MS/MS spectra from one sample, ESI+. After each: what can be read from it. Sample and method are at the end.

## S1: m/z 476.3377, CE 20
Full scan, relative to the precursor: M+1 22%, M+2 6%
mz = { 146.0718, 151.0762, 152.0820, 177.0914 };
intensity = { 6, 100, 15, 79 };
annotation = ["", "C9H11O2+", "", "C11H13O2+"]
ID: Likely formula C28H42O5 ([M+NH4]+, ion C28H46NO5+). Eluted at 133 s.

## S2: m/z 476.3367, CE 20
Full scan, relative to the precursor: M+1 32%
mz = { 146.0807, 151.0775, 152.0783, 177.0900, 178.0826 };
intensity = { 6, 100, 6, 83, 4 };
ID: Likely formula C28H42O5 ([M+NH4]+, ion C28H46NO5+). Much of the strong signal is not assigned to this ion. Eluted at 133 s.

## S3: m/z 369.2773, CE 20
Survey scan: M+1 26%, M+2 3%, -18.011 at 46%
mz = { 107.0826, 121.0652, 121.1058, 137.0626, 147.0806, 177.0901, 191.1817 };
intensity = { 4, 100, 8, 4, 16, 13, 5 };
annotation = ["", "C8H9O+", "", "", "C10H11O+", "C11H13O2+", ""]
ID: Best ion formula, uncertain: C25H37O2+. Eluted at 137 s.
Candidates for C25H36O2 [M+H]+, with the chance of each: CCCCCCC1CC2C(CCC3(C)C(=O)CCC23)C2(C)C=CC(=O)C=C12, p=10%; other, p=90%

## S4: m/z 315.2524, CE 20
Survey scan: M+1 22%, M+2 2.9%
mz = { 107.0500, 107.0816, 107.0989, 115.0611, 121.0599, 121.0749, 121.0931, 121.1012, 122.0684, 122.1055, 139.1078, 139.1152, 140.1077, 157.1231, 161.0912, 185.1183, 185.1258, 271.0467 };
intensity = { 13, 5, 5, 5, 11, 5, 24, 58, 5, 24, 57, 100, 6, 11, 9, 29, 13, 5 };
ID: Ion formula C18H35O4+; adduct and structure open. Much of the strong signal is not assigned to this ion. Eluted at 137 s.

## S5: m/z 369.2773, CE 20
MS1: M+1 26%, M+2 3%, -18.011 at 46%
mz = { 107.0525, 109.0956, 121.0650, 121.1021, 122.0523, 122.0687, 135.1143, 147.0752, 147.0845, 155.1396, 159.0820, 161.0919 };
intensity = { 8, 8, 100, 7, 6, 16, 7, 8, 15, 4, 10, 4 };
annotation = ["", "", "C8H9O+", "C9H13+", "", "", "", "", "", "", "", ""]
ID: Best ion formula, uncertain: C25H37O2+. Eluted at 137 s.

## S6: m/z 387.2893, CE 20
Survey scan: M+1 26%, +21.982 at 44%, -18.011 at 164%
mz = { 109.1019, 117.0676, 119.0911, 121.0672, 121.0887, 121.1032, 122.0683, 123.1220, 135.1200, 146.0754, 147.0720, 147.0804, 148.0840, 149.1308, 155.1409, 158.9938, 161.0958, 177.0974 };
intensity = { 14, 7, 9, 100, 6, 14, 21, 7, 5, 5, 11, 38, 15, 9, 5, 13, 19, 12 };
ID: Best ion formula, uncertain: C25H39O3+. Much of the strong signal is not assigned to this ion. Eluted at 138 s.

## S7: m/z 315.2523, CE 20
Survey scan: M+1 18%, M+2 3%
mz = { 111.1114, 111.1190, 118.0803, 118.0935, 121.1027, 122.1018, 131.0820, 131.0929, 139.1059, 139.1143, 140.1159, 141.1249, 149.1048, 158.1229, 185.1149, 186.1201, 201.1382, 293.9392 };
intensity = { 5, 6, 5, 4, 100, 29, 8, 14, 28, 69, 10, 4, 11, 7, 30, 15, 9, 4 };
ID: Ion formula C18H35O4+; adduct and structure open. This scan alone may not settle the call. Much of the strong signal is not assigned to this ion. Eluted at 138 s.

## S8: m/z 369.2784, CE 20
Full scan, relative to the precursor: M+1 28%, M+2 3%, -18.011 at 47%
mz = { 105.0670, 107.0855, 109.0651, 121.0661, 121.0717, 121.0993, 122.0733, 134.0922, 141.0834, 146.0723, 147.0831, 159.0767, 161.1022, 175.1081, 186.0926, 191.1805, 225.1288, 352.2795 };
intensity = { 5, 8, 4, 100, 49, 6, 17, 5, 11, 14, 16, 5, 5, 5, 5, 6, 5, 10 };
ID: Best ion formula, uncertain: C25H37O2+. Eluted at 138 s.

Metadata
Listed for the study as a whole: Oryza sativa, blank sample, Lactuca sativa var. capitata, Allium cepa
Mass spectrometer: Waters Xevo G2 Q-Tof
Sample metadata: organism: Zingiber officinale; tissue: leaf, stem
Data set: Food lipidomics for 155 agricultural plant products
